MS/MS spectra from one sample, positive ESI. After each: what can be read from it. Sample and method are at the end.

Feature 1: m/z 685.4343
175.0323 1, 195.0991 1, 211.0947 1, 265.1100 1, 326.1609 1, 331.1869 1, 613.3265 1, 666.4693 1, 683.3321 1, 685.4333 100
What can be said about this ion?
Composition C42H63NaO4P+; not identified further. This ion alone may not settle the call. Eluted at 12.0 min.

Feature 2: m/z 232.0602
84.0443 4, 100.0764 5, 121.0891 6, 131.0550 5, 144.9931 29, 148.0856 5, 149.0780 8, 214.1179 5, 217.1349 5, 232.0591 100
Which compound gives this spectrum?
Tentatively 3[N-Morpholino]propane sulfonic acid, O=S(=O)(O)CCCN1CCOCC1 (C7H15NO4S, [M+Na]+). Eluted at 12.5 min.

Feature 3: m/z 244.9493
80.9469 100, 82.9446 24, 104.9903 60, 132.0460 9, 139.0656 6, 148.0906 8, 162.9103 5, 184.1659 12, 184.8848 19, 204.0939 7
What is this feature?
Likely inorganic or metal-containing ion. Eluted at 12.6 min.

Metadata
Organism: Pseudomonas aeruginosa
Mass spectrometer: impact
This injection: porcine gastric mucin % w/v: 0.5; setting: static 24-well plate, 37 C; time: 72 h; medium: SCFM3 artificial sputum medium; strain: PAO1
Study: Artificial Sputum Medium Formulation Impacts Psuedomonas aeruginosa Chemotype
Keywords: artificial sputum medium, ASM, Biofilm
